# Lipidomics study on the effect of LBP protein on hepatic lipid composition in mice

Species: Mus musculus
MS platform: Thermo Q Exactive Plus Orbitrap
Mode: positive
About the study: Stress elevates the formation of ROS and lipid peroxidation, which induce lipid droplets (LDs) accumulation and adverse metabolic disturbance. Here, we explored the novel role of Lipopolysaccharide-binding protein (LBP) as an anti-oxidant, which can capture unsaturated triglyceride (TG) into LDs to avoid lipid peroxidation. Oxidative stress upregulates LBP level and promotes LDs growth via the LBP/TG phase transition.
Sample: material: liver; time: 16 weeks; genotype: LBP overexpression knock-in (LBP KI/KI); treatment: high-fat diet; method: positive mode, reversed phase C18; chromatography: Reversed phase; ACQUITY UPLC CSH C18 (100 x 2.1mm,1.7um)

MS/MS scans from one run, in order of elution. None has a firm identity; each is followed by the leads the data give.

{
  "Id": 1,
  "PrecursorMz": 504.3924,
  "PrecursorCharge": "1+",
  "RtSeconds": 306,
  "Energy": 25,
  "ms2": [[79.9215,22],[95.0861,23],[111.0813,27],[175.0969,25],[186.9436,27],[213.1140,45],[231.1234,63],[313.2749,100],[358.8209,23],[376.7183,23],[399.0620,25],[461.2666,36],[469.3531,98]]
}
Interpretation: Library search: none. No formula scored well. Low-mass fragments fit 111.0813 C7H11O+, 95.0861 C7H11+.

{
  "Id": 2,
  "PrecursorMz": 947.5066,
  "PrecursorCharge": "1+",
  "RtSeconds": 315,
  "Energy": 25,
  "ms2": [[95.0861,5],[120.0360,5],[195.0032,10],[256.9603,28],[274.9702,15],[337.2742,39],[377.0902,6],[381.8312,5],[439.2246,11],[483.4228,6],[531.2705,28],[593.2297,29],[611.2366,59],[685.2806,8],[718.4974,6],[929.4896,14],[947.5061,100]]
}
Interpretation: Ion formula probably C45H82NaO15P2+. Likely class: Glycerophospholipids.
Annotated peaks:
- 947.5061: C45H82NaO15P2+ (precursor)
- 593.2297: C24H44NaO11P2+
- 377.0902: C18H17O9+
- 337.2742: C19H38NaO3+
- 256.9603: C3H8NaO8P2+
- 95.0861: C7H11+

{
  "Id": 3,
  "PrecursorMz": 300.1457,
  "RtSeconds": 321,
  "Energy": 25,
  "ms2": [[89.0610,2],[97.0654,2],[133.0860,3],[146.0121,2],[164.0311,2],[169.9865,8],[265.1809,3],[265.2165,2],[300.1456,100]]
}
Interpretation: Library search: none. No formula scored well. Low-mass fragments fit 97.0654 C6H9O+, 89.0610 C4H9O2+. The spectrum may be mixed.

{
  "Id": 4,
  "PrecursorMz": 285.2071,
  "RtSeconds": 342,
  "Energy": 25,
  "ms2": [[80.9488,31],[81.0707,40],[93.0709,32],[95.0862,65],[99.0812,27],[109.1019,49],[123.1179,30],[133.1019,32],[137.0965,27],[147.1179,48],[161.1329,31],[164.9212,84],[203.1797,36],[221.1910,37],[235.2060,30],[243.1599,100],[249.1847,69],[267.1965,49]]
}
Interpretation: Composition C16H29O4+; not identified further. The spectrum may be mixed.

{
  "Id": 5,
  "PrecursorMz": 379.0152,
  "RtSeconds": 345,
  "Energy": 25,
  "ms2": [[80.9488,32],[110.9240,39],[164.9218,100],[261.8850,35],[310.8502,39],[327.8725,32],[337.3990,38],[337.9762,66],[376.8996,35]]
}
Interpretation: Likely inorganic or metal-containing ion.

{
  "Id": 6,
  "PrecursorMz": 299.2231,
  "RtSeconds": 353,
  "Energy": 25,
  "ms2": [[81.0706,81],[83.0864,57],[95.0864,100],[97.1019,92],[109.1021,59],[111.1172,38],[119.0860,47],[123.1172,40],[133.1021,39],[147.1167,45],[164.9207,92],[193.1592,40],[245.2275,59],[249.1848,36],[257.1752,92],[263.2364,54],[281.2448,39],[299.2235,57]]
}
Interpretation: Ion formula probably C17H31O4+. The spectrum may be mixed.
Annotated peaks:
- 299.2235: C17H31O4+ (precursor)
- 133.1021: C10H13+
- 123.1172: C9H15+
- 119.0860: C9H11+
- 111.1172: C8H15+
- 109.1021: C8H13+
- 97.1019: C7H13+
- 95.0864: C7H11+
- 83.0864: C6H11+
- 81.0706: C6H9+

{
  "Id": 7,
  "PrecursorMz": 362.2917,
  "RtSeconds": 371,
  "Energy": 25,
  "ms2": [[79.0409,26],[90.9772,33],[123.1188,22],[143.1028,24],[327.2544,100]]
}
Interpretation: Ion formula probably C19H40NO5+.
Annotated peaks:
- 327.2544: C19H35O4+ (loss of H2O + NH3)
- 123.1188: C9H15+

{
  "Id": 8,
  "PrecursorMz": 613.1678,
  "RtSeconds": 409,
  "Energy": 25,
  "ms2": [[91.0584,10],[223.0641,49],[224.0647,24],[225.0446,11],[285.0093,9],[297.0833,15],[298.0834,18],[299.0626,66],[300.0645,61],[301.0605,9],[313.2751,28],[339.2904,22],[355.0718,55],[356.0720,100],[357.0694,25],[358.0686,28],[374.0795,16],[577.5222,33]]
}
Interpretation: Likely siloxane background ion.

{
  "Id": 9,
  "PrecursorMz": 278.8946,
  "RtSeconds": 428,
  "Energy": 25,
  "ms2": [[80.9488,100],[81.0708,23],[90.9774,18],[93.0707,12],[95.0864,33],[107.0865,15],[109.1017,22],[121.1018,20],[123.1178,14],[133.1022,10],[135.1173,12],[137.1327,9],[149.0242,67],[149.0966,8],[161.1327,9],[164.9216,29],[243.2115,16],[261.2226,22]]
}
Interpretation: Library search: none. No formula scored well. The spectrum may be mixed.

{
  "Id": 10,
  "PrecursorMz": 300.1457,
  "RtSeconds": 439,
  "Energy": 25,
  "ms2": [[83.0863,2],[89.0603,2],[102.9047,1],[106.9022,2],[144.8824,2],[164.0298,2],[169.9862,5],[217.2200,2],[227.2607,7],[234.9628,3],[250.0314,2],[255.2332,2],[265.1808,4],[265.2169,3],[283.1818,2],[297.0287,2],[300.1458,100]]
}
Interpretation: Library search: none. No formula scored well. Low-mass fragments fit 89.0603 C4H9O2+, 83.0863 C6H11+. The spectrum may be mixed.

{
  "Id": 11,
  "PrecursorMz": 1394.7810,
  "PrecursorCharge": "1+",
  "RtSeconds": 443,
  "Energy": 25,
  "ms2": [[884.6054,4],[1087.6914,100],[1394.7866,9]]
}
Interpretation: [M+Na]+ of C65H117N3O27; a weak lead is CCCCCCCCCCCCCC=CC(O)C(COC1OC(CO)C(OC2OC(CO)C(OC3OC(CO)C(O)C(O)C3NC(C)=O)C(OC3(C(=O)O)CC(O)C(NC(=O)CO)C(C(O)C(O)CO)O3)C2O)C(O)C1O)NC(=O)CCCCCCCCCCCCCCC or something close to it.
Chance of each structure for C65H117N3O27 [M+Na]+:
- CCCCCCCCCCCCCC=CC(O)C(COC1OC(CO)C(OC2OC(CO)C(OC3OC(CO)C(O)C(O)C3NC(C)=O)C(OC3(C(=O)O)CC(O)C(NC(=O)CO)C(C(O)C(O)CO)O3)C2O)C(O)C1O)NC(=O)CCCCCCCCCCCCCCC, p=0.30
- none of these, p=0.70
Annotated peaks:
- 1394.7866: C65H117N3NaO27+ (precursor)
- 884.6054: C48H83N3NaO10+

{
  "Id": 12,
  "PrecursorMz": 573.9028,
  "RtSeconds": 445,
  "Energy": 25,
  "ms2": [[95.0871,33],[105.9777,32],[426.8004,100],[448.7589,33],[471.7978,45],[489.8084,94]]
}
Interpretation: Likely inorganic or metal-containing ion.

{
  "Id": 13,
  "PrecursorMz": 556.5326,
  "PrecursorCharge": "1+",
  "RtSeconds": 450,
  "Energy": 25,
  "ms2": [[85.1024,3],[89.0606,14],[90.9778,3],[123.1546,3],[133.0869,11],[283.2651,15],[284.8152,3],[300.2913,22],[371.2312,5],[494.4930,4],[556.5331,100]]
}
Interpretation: Ion formula probably C34H70NO4+. A better scan would help confirm this.
Annotated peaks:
- 556.5331: C34H70NO4+ (precursor)
- 300.2913: C18H38NO2+
- 283.2651: C18H35O2+
- 85.1024: C6H13+

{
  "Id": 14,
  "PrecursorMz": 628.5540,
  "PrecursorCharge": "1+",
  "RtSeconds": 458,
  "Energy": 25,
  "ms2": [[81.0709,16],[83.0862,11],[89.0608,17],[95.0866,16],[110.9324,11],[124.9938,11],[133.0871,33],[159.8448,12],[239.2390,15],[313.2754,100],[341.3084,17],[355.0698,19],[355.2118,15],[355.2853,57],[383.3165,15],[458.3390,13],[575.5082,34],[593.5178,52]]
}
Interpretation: Ion C37H74NO6+, likely [M+NH4]+ of C37H70O6; structure open.
Annotated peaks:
- 593.5178: C37H69O5+ (loss of H2O + NH3)
- 575.5082: C37H67O4+ (loss of 2 H2O + NH3)
- 341.3084: C21H41O3+
- 313.2754: C19H37O3+
- 239.2390: C16H31O+
- 95.0866: C7H11+
- 83.0862: C6H11+
- 81.0709: C6H9+

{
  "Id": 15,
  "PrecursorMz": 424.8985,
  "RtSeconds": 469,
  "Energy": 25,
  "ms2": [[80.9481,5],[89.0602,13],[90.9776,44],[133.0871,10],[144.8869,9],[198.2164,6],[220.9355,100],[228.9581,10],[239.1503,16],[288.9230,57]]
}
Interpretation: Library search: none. No formula scored well. Low-mass fragments fit 133.0871 C6H13O3+, 89.0602 C4H9O2+.

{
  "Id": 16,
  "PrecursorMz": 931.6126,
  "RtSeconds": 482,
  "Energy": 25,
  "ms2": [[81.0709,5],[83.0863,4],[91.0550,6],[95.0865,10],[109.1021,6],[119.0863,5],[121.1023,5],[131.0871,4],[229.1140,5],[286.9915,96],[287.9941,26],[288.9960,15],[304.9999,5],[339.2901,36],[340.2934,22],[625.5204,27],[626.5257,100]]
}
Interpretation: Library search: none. No formula scored well. Low-mass fragments fit 121.1023 C9H13+, 109.1021 C8H13+, 95.0865 C7H11+, 91.0550 C7H7+, 81.0709 C6H9+.

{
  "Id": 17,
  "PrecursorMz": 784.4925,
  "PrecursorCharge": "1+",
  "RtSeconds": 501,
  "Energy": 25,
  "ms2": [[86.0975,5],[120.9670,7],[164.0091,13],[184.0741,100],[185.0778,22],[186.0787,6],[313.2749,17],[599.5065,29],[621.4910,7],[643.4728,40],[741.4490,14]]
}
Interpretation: Ion formula probably C43H72NNaO8P+. Likely class: Glycerophospholipids.
Annotated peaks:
- 164.0091: C2H8NNaO4P+
- 86.0975: C5H12N+

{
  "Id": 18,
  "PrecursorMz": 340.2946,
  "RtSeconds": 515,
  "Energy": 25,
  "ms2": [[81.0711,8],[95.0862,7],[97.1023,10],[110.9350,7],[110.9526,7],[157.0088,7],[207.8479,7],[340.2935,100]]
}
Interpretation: Ion formula probably C21H39O3+. What was isolated is the M+1 isotope of that ion.

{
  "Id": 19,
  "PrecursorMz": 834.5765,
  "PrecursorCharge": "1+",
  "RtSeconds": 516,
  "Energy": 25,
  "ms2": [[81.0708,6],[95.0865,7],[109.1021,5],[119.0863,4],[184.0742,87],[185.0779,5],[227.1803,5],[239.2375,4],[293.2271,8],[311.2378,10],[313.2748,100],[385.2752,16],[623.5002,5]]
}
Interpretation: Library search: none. No formula scored well. Low-mass fragments fit 95.0865 C7H11+, 81.0708 C6H9+.

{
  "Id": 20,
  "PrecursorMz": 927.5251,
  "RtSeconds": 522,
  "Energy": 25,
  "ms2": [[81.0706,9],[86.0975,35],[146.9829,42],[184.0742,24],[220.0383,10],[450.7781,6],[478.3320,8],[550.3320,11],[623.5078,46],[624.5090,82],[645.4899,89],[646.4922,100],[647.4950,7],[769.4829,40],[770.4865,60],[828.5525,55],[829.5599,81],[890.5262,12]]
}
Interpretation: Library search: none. No formula scored well. Low-mass fragments fit 86.0975 C5H12N+, 81.0706 C6H9+.

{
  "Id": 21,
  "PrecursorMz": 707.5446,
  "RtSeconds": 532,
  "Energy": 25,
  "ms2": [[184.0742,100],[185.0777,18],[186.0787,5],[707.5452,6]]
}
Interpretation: Likely the lipid PC 30:0 (C38H76NO8P, [M+H]+). What was isolated is the M+1 isotope of that ion.

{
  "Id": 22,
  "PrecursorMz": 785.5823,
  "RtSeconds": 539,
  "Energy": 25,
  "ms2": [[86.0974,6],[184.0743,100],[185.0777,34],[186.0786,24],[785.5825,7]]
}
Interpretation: Ion formula probably C43H82N2O8P+. This ion alone may not settle the call.
Annotated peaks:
- 785.5825: C43H82N2O8P+ (precursor)
- 184.0743: C5H15NO4P+
- 86.0974: C5H12N+

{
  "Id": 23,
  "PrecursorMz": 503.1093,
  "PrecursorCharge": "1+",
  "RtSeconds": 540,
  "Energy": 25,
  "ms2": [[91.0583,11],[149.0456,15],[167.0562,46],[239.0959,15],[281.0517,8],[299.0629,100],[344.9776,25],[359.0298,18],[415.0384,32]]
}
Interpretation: Likely siloxane background ion.

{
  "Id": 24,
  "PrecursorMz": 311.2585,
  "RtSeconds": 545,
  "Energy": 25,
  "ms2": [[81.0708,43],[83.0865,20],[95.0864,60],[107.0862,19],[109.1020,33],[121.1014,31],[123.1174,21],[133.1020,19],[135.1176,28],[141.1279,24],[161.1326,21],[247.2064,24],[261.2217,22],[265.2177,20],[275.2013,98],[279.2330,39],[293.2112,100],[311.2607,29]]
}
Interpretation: Composition C19H35O3+; not identified further. May be an in-source fragment.
Annotated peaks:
- 311.2607: C19H35O3+ (precursor)
- 279.2330: C18H31O2+ (loss of CH4O)
- 265.2177: C17H29O2+ (loss of C2H6O)
- 141.1279: C9H17O+
- 135.1176: C10H15+
- 133.1020: C10H13+
- 123.1174: C9H15+
- 121.1014: C9H13+
- 109.1020: C8H13+
- 107.0862: C8H11+
- 95.0864: C7H11+
- 83.0865: C6H11+
- 81.0708: C6H9+

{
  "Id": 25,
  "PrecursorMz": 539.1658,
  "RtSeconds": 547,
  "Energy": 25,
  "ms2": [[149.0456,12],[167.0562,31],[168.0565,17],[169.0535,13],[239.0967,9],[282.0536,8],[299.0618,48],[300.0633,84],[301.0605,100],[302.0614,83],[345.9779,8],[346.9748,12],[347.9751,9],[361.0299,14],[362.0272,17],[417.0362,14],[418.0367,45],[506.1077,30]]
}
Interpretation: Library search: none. Formula candidates: C23H23N8O8+ 0.13; C22H27N4O12+ 0.12. Low-mass fragments fit 168.0565 C10H6N3+, 149.0456 C5H9O5+.
